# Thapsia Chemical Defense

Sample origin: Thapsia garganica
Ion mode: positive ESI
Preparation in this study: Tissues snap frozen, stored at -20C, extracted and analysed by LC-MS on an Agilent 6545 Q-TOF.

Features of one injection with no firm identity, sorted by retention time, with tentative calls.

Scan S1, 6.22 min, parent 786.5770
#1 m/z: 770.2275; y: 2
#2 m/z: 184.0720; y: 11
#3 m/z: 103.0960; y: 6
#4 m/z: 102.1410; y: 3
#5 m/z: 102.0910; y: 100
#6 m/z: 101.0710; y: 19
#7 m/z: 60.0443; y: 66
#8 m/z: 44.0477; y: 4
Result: By mass alone: 101.0710 C4H9N2O+, 60.0443 C2H6NO+. Formula: undetermined. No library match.

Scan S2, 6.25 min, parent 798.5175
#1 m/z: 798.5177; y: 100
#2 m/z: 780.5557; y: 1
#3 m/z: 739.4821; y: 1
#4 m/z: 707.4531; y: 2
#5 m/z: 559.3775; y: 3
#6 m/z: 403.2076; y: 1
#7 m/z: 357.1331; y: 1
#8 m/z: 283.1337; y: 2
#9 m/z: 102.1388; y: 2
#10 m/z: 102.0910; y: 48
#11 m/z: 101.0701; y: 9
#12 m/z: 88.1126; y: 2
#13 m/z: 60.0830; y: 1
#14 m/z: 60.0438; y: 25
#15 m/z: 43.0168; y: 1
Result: By mass alone: 101.0701 C4H9N2O+, 60.0438 C2H6NO+. Formula: undetermined. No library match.

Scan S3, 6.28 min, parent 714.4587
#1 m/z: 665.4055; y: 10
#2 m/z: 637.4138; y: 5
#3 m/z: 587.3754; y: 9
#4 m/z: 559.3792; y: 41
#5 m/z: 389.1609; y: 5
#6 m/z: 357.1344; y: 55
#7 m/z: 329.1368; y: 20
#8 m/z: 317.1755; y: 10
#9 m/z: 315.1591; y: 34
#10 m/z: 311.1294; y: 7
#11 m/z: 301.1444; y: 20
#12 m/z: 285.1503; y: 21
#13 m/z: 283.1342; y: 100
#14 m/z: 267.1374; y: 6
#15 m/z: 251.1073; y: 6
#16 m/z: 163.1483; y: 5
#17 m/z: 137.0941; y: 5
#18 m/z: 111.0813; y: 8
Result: By mass alone: 111.0813 C7H11O+. Candidate ion formulas, none certain: C41H64NO9+ (94% of fragment height); C36H69NNaO9S+ (100% of fragment height). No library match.

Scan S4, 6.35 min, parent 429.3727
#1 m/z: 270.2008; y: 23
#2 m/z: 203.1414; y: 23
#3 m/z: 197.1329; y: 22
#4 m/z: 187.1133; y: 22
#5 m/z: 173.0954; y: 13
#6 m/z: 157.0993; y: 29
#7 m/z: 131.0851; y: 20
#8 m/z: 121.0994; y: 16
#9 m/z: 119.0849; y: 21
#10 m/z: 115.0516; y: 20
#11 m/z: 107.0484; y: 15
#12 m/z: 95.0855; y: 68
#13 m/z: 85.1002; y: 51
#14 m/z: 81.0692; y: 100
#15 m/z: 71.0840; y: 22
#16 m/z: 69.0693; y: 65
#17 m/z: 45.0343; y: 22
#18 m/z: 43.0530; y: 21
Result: Tentative composition C29H49O2+. Estimated probability 0.80.
Peak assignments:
  43.0530: C3H7+
  45.0343: C2H5O+
  69.0693: C5H9+
  81.0692: C6H9+
  85.1002: C6H13+
  95.0855: C7H11+
  107.0484: C7H7O+
  119.0849: C9H11+
  131.0851: C10H11+
  173.0954: C12H13O+
  197.1329: C15H17+
  203.1414: C14H19O+

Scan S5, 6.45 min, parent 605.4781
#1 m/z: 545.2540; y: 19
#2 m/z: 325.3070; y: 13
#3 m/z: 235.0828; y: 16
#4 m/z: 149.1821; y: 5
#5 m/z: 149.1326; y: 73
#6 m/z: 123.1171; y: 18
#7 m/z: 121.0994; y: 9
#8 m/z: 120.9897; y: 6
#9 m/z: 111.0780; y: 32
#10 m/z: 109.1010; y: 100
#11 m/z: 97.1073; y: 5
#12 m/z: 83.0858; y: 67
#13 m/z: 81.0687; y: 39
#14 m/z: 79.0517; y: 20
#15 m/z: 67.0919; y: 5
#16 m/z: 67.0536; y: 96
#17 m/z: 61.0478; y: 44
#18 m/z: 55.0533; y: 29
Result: Tentative composition C37H65O6+. Class: Fatty Acyls. Estimated probability 0.84.
Peak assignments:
  55.0533: C4H7+
  67.0536: C5H7+
  81.0687: C6H9+
  83.0858: C6H11+
  109.1010: C8H13+
  123.1171: C9H15+
  149.1326: C11H17+
  325.3070: C21H41O2+
Ranked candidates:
  12% Bullatacin, CCCCCCCCCCC(O)C1CCC(C2CCC(C(O)CCCCCCCCCCC(O)CC3=CC(C)OC3=O)O2)O1 as [M+H-H2O]+
  7% CCC=CCC=CCC=CCCCCCCCC(=O)C(O)(COC(=O)CCCCCCC)COC(=O)CCCCCCC as [M+H]+
  81% other

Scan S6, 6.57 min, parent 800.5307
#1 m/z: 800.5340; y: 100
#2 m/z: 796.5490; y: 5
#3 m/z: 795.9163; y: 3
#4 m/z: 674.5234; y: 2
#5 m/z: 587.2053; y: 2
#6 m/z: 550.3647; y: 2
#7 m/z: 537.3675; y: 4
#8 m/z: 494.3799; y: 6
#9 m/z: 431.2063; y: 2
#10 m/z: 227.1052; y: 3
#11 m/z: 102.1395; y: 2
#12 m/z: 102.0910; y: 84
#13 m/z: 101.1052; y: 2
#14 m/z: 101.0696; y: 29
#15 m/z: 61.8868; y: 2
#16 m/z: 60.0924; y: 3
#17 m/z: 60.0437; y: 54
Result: By mass alone: 101.0696 C4H9N2O+, 60.0437 C2H6NO+. Formula: undetermined. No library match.

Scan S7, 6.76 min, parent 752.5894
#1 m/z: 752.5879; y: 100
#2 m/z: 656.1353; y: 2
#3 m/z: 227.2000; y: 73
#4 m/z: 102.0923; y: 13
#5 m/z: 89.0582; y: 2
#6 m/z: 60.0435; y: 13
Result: By mass alone: 102.0923 C5H12NO+, 60.0435 C2H6NO+. Candidate ion formulas, none certain: C40H82NO11+ (80% of fragment height). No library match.

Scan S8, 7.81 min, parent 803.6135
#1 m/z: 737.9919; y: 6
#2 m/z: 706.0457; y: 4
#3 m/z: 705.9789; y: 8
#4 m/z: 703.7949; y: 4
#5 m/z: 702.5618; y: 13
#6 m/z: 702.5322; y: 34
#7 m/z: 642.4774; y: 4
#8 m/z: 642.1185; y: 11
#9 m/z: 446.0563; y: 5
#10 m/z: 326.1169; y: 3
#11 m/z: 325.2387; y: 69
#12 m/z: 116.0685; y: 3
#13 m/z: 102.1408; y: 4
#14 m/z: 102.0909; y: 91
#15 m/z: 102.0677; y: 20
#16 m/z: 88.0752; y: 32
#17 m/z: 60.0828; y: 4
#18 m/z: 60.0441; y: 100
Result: By mass alone: 88.0752 C4H10NO+, 60.0441 C2H6NO+. Formula: undetermined. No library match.

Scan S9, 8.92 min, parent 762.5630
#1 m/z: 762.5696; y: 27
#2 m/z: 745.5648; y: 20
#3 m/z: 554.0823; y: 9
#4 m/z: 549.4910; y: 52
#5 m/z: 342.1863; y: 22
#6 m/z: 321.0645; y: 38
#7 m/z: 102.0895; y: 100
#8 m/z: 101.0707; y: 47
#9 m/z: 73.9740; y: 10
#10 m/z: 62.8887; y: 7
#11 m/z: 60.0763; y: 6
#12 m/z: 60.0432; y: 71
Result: By mass alone: 101.0707 C4H9N2O+, 60.0432 C2H6NO+. Formula: undetermined. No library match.

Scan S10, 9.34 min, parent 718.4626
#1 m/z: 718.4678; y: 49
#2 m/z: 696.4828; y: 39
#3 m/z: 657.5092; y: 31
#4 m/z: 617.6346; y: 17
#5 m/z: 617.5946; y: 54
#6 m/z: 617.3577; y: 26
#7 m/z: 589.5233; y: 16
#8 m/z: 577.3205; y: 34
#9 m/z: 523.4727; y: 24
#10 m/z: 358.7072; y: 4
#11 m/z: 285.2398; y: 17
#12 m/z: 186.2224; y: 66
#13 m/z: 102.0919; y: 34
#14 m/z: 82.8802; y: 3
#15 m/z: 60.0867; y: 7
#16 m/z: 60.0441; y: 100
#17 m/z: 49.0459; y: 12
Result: By mass alone: 102.0919 C5H12NO+, 60.0441 C2H6NO+. Formula: undetermined. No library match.
